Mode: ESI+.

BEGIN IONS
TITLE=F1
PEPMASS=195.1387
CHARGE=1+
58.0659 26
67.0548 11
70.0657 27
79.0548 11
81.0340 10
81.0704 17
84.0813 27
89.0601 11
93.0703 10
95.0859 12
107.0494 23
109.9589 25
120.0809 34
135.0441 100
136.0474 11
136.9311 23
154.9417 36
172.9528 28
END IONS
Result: By mass alone: 120.0809 C8H10N+, 95.0859 C7H11+, 93.0703 C7H9+, 89.0601 C4H9O2+, 81.0704 C6H9+, 81.0340 C5H5O+, 79.0548 C6H7+, 67.0548 C5H7+, 58.0659 C3H8N+. Often a marker: 120.0809 (phenylalanine immonium); isomers are possible. No confident formula. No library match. Observed at 1.9 min.

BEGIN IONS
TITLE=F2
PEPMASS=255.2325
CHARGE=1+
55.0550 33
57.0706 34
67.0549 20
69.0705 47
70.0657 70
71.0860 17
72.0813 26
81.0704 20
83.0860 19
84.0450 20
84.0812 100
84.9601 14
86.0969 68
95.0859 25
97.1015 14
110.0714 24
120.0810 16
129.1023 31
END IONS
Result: By mass alone: 97.1015 C7H13+, 95.0859 C7H11+, 83.0860 C6H11+, 81.0704 C6H9+, 71.0860 C5H11+, 69.0705 C5H9+, 67.0549 C5H7+, 57.0706 C4H9+, 55.0550 C4H7+. No confident formula. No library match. Observed at 1.9 min.

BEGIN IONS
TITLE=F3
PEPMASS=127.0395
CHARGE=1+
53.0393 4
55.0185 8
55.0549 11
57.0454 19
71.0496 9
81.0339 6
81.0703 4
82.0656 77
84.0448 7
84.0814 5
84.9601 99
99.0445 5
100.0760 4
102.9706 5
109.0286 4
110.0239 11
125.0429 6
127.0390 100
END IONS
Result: Best ion formula, uncertain: C6H7O3+. A better scan would help confirm this. Some main peaks are unassigned, so the spectrum may be mixed. Observed at 1.9 min.

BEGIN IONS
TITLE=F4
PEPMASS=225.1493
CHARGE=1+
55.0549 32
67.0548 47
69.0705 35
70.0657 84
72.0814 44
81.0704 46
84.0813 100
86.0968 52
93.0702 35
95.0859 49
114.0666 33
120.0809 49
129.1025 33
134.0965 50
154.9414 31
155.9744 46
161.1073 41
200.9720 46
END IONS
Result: By mass alone: 95.0859 C7H11+, 93.0702 C7H9+, 86.0968 C5H12N+, 81.0704 C6H9+, 72.0814 C4H10N+, 69.0705 C5H9+, 67.0548 C5H7+, 55.0549 C4H7+. Often a marker: 86.0968 (leucine or isoleucine immonium); isomers are possible. No confident formula. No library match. Observed at 1.9 min.

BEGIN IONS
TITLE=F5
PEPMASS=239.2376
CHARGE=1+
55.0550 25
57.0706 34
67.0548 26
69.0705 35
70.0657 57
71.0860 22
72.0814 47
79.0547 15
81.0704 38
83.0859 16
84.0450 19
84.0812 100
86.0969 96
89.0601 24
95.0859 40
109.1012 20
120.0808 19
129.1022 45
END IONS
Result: By mass alone: 109.1012 C8H13+, 95.0859 C7H11+, 83.0859 C6H11+, 81.0704 C6H9+, 71.0860 C5H11+, 69.0705 C5H9+, 67.0548 C5H7+, 57.0706 C4H9+, 55.0550 C4H7+. No confident formula. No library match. Observed at 1.9 min.

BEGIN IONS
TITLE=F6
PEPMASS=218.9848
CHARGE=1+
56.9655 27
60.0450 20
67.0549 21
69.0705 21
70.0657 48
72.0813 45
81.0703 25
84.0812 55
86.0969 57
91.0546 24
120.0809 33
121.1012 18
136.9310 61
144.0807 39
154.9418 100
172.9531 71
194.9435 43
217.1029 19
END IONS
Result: Reads as inorganic or metal-containing ion. A better scan would help confirm this. (p = 0.78). Observed at 1.9 min.

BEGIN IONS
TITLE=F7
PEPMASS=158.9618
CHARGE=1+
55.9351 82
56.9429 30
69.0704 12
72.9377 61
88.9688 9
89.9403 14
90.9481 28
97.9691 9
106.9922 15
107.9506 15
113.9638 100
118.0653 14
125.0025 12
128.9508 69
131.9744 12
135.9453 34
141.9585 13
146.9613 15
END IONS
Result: Reads as inorganic or metal-containing ion. (p = 0.80). Observed at 1.9 min.

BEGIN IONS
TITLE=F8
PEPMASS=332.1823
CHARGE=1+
57.0706 14 C4H9+
60.0451 13 C2H6NO+
70.0657 100 C4H8N+
72.0813 33 C4H10N+
74.0606 16 C3H8NO+
84.0449 46 C4H6NO+
84.0812 63 C5H10N+
86.0968 79 C5H12N+
102.0553 42 C4H8NO2+
110.0715 15 C5H8N3+
116.0708 14 C5H10NO2+
120.0809 20 C8H10N+
129.1022 21 C6H13N2O+
130.0863 13 C6H12NO2+
132.1018 17 C6H14NO2+
155.0812 14 C7H11N2O2+ (loss of C7H15NO4)
173.0919 33 C7H13N2O3+ (loss of C7H13NO3)
201.0867 33 C8H13N2O4+ (loss of C6H13NO2)
END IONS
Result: Best ion formula, uncertain: C14H26N3O6+. (p = 0.65). Observed at 1.9 min.

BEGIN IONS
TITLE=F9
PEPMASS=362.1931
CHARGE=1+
56.0502 29 C3H6N+
60.0451 22 C2H6NO+
70.0657 100 C4H8N+
72.0813 34 C4H10N+
74.0606 71 C3H8NO+
84.0449 68 C4H6NO+
84.0812 79 C5H10N+
86.0969 73 C5H12N+
101.0713 21 C4H9N2O+
102.0552 36 C4H8NO2+
110.0715 33 C5H8N3+
120.0810 17 C8H10N+
129.1023 35 C6H13N2O+
132.1019 23 C6H14NO2+
140.0706 47 C7H10NO2+
197.1284 12 C10H17N2O2+ (loss of C5H11NO5)
203.1026 58 C8H15N2O4+ (loss of C7H13NO3)
231.0972 85 C9H15N2O5+ (loss of C6H13NO2)
END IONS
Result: Best ion formula, uncertain: C15H28N3O7+. (p = 0.69). Observed at 1.9 min.

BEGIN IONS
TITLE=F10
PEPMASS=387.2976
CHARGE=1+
56.0503 7 C3H6N+
60.0451 6 C2H6NO+
70.0657 63 C4H8N+
72.0813 25 C4H10N+
74.0607 6 C3H8NO+
84.0448 19 C4H6NO+
84.0812 100 C5H10N+
85.0844 5
86.0968 27 C5H12N+
102.0553 7 C4H8NO2+
110.0715 13 C5H8N3+
112.0870 5 C5H10N3+
116.0706 5 C5H10NO2+
129.1023 16 C6H13N2O+
129.1385 5 C7H17N2+
147.1125 4 C6H15N2O2+
183.1489 8 C10H19N2O+
387.2990 33 C19H39N4O4+ (precursor)
END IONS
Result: C19H39N4O4+; most likely C19H38N4O4 as [M+H]+. No structure assigned. (p = 0.80). Observed at 1.9 min.

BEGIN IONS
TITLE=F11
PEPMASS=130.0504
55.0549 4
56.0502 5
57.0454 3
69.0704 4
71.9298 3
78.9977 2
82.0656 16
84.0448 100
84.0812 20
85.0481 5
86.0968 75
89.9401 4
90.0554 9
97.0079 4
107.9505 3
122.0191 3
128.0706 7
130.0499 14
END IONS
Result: Likely Pyroglutamic acid, O=C1CCC(C(=O)O)N1 or a close isomer (C5H7NO3, [M+H]+). Observed at 1.9 min.

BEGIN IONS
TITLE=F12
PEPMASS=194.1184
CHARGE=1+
58.0658 29 C3H8N+ (loss of C8H8O2)
67.0548 8 C5H7+ (loss of C6H9NO2)
70.0657 17 C4H8N+ (loss of C7H8O2)
79.0547 9 C6H7+ (loss of C5H9NO2)
81.0703 11 C6H9+ (loss of C5H7NO2)
84.0812 18 C5H10N+ (loss of C6H6O2)
86.0969 9 C5H12N+ (loss of C6H4O2)
91.0545 8 C7H7+ (loss of C4H9NO2)
107.0494 19 C7H7O+ (loss of C4H9NO)
107.9601 24
109.9589 17
120.0809 16 C8H10N+ (loss of C3H6O2)
135.0440 94 C8H7O2+ (loss of C3H9N)
136.9311 9
147.0635 21
154.9416 14
172.9525 12
194.1174 100 C11H16NO2+ (precursor)
END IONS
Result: C11H16NO2+; most likely C11H15NO2 as [M+H]+. No structure assigned. (p = 0.79). Observed at 1.9 min.

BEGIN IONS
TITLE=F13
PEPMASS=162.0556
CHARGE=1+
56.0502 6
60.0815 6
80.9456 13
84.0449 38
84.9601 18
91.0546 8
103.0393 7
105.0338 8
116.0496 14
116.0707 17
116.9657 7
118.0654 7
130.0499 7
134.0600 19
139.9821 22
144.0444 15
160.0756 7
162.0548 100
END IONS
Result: Best ion formula, uncertain: C9H8NO2+. Observed at 2.0 min.

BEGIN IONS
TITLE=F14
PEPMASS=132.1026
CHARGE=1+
61.0113 2
69.0705 6 C5H9+ (loss of CH5NO2)
70.0658 2
71.9299 2
74.0241 2
84.0448 10 C4H6NO+ (loss of C2H8O)
84.0812 5 C5H10N+ (loss of CH4O2)
85.0482 3
86.0606 2
86.0969 100 C5H12N+ (loss of CH2O2)
87.0266 2
87.1001 6
89.9403 3
90.0553 13 C3H8NO2+ (loss of C3H6)
102.0917 3
105.0701 2
122.0194 3
132.1017 2 C6H14NO2+ (precursor)
END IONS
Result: [M+H]+ of C6H13NO2; a weak lead is Leucine, CC(C)CC(N)C(=O)O or something close to it. Class: Carboxylic acids and derivatives. (p = 0.65). Observed at 2.0 min.
Possible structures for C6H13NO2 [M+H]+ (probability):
Leucine, CC(C)CC(N)C(=O)O 0.65
Isoleucine, CCC(C)C(N)C(=O)O 0.05
none of these 0.30

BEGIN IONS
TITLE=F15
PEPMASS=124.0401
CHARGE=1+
53.0393 1 C4H5+ (loss of C2HNO2)
67.0548 1
78.0343 4 C5H4N+ (loss of CH2O2)
79.0547 1
80.0500 16 C5H6N+ (loss of CO2)
81.0534 1
81.0703 1
84.0448 1
84.9601 13
95.0495 3
96.0448 8 C5H6NO+ (loss of CO)
102.9705 1
106.0291 1 C6H4NO+ (loss of H2O)
108.0115 1
108.0446 1
124.0394 100 C6H6NO2+ (precursor)
END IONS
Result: Likely nicotinic acid, O=C(O)c1cccnc1 or a close isomer (C6H5NO2, [M+H]+). Class: Pyridines and derivatives. (p = 0.72). Observed at 2.0 min.
Possible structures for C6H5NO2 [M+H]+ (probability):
nicotinic acid, O=C(O)c1cccnc1 0.46
none of these 0.54

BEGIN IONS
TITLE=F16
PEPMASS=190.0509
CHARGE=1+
70.0657 4
72.0813 5
84.0812 9
86.0968 5
91.0545 2
105.9632 10
116.0496 6 C8H6N+ (loss of C2H2O3)
120.0809 3
121.9662 3
134.0601 7 C8H8NO+ (loss of C2O2)
144.0443 6 C9H6NO+ (loss of CH2O2)
146.0599 31 C9H8NO+ (loss of CO2)
148.0392 3
149.9527 4
162.0548 100 C9H8NO2+ (loss of CO)
163.0583 10
167.9771 2
190.0497 23 C10H8NO3+ (precursor)
END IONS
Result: Best ion formula, uncertain: C10H8NO3+. (p = 0.71). Observed at 2.0 min.
Possible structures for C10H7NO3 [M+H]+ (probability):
Kynurenic acid, O=C(O)c1cc(=O)c2ccccc2[nH]1 0.40
none of these 0.60

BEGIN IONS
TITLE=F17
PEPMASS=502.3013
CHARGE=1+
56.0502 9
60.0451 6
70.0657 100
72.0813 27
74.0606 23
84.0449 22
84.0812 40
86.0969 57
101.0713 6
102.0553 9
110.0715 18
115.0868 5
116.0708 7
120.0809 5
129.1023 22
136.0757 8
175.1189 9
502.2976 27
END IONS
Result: By mass alone: 120.0809 C8H10N+, 116.0708 C5H10NO2+, 115.0868 C5H11N2O+, 102.0553 C4H8NO2+, 101.0713 C4H9N2O+, 86.0969 C5H12N+, 84.0812 C5H10N+, 84.0449 C4H6NO+, 74.0606 C3H8NO+, 72.0813 C4H10N+, 70.0657 C4H8N+, 60.0451 C2H6NO+, 56.0502 C3H6N+. Often a marker: 86.0969 (leucine or isoleucine immonium), 84.0812 (lysine or pipecolate immonium), 84.0449 (glutamate or glutamine fragment); isomers are possible. No confident formula. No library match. Observed at 2.2 min.

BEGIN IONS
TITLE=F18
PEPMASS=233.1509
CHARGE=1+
60.0451 40 C2H6NO+ (loss of C8H15NO3)
69.0704 6 C5H9+ (loss of C5H12N2O4)
70.0657 23 C4H8N+ (loss of C6H13NO4)
72.0813 28 C4H10N+ (loss of C6H11NO4)
84.0812 16 C5H10N+ (loss of C5H11NO4)
85.0288 14 C4H5O2+ (loss of C6H16N2O2)
86.0968 100 C5H12N+ (loss of C5H9NO4)
88.0397 11 C3H6NO2+ (loss of C7H15NO2)
104.0709 85 C4H10NO2+ (loss of C6H11NO2)
110.0714 20
120.0809 16 C8H10N+ (loss of C2H11NO4)
124.0755 6 C7H10NO+ (loss of C3H11NO3)
129.1022 10 C6H13N2O+ (loss of C4H8O3)
146.1174 55 C7H16NO2+ (loss of C3H5NO2)
173.1283 33 C8H17N2O2+ (loss of C2H4O2)
202.1073 8 C9H16NO4+ (loss of CH5N)
216.1227 9 C10H18NO4+ (loss of NH3)
233.1493 14 C10H21N2O4+ (precursor)
END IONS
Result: C10H21N2O4+; most likely C10H20N2O4 as [M+H]+. No structure assigned. A better scan would help confirm this. (p = 0.72). Observed at 2.2 min.

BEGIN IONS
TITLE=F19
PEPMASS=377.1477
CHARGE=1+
57.0342 7 C3H5O+
69.0340 13 C4H5O+
70.0657 70 C4H8N+
72.0813 27 C4H10N+
84.0448 10 C4H6NO+
84.0812 33 C5H10N+
86.0968 44 C5H12N+
99.0442 6 C5H7O2+
110.0714 13 C5H8N3+
120.0808 18 C8H10N+
129.1022 16 C6H13N2O+
172.0867 26 C10H10N3+
198.0653 5
200.0820 6 C11H10N3O+ (loss of C6H11NO5)
216.0767 14 C11H10N3O2+ (loss of C6H11NO4)
243.0871 65
244.0908 9
377.1446 100 C17H21N4O6+ (precursor)
END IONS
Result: Likely Riboflavin, Cc1cc2nc3c(=O)[nH]c(=O)nc-3n(CC(O)C(O)C(O)CO)c2cc1C (C17H20N4O6, [M+H]+). Class: Pteridines and derivatives. (p = 0.89). Observed at 2.2 min.
Possible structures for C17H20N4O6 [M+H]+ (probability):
Riboflavin, Cc1cc2nc3c(=O)[nH]c(=O)nc-3n(CC(O)C(O)C(O)CO)c2cc1C 0.89
none of these 0.11

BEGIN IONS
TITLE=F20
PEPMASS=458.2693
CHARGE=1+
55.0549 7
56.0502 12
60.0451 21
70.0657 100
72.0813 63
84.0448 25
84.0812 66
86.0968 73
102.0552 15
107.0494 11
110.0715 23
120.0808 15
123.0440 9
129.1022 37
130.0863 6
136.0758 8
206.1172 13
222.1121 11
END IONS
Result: By mass alone: 120.0808 C8H10N+, 102.0552 C4H8NO2+, 86.0968 C5H12N+, 84.0812 C5H10N+, 84.0448 C4H6NO+, 72.0813 C4H10N+, 70.0657 C4H8N+, 60.0451 C2H6NO+, 56.0502 C3H6N+, 55.0549 C4H7+. Often a marker: 86.0968 (leucine or isoleucine immonium), 84.0812 (lysine or pipecolate immonium), 84.0448 (glutamate or glutamine fragment); isomers are possible. Tentative formulas, best first: C22H40N3O5S+ (100% of fragment height). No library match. Observed at 2.2 min.

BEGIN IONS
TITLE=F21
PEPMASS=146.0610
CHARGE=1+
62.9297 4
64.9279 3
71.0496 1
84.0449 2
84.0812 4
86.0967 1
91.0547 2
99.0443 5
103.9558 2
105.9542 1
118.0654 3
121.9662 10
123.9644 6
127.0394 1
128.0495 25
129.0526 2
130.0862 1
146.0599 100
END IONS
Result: Ion formula C9H8NO+; adduct and structure open. Observed at 2.3 min.

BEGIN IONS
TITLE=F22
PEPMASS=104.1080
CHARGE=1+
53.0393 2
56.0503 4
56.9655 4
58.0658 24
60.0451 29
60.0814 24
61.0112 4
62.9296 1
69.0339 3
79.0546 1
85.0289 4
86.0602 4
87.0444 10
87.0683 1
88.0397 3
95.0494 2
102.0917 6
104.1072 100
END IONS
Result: Precursor loses C2H6O to 58.0658. By mass alone: 60.0814 C3H10N+, 60.0451 C2H6NO+, 58.0658 C3H8N+. No confident formula. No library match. Observed at 2.3 min.

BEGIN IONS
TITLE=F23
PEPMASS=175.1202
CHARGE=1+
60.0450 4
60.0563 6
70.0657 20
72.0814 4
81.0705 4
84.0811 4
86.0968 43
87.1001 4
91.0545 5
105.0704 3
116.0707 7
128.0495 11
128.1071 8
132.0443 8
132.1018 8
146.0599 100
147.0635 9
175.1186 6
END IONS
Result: Best ion formula, uncertain: C6H15N4O2+. A better scan would help confirm this. Some main peaks are unassigned, so the spectrum may be mixed. Observed at 2.3 min.

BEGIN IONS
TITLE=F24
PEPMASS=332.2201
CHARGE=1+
60.0451 21 C2H6NO+
70.0657 17 C4H8N+
72.0813 12 C4H10N+
84.0447 3
84.0812 8 C5H10N+
86.0968 100 C5H12N+
87.0557 13 C3H7N2O+
87.1001 5
110.0714 5 C5H8N3+
120.0809 8 C8H10N+
123.0441 7 C7H7O2+
128.1071 10 C7H14NO+
129.1023 3
132.1018 8 C6H14NO2+
173.1283 95 C8H17N2O2+ (loss of C7H13NO3)
174.1317 8
201.1232 39 C9H17N2O3+ (loss of C6H13NO2)
202.1265 4
END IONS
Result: [M+H]+ of C15H29N3O5; a weak lead is Ser-Ile-Leu, CCC(C)C(NC(=O)C(N)CO)C(=O)NC(CC(C)C)C(=O)O or something close to it. Class: Carboxylic acids and derivatives. (p = 0.51). Observed at 2.3 min.
Possible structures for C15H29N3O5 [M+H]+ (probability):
Ser-Ile-Ile, CCC(C)C(NC(=O)C(NC(=O)C(N)CO)C(C)CC)C(=O)O 0.16
Ser-Ile-Leu, CCC(C)C(NC(=O)C(N)CO)C(=O)NC(CC(C)C)C(=O)O 0.10
Ser-Leu-Leu, CC(C)CC(NC(=O)C(CC(C)C)NC(=O)C(N)CO)C(=O)O 0.04
Ser-Leu-Ile, CCC(C)C(NC(=O)C(CC(C)C)NC(=O)C(N)CO)C(=O)O 0.04
none of these 0.66

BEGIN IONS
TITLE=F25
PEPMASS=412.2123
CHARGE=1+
56.0501 7 C3H6N+
60.0815 10 C3H10N+
67.0549 7 C5H7+
70.0657 100 C4H8N+
72.0813 22 C4H10N+
84.0449 10 C4H6NO+
84.0812 27 C5H10N+
86.0968 95 C5H12N+
104.1073 73 C5H14NO+
110.0714 14
116.0707 10 C5H10NO2+
120.0809 25 C8H10N+
124.9998 19 C2H6O4P+
129.1023 14
136.0758 9 C8H10NO+
184.0732 68 C5H15NO4P+
229.1560 8
412.2083 27 C17H35NO8P+ (precursor)
END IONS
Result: Best ion formula, uncertain: C17H35NO8P+. (p = 0.53). Observed at 2.3 min.

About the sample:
Sample origin: Mus musculus
MS platform: Q Exactive Plus
This injection: material: large intestine tissue; health: acute Chagas disease (T. cruzi infected); intestine segment position: A; treatment: vehicle; time: 10 days of treatment
Project: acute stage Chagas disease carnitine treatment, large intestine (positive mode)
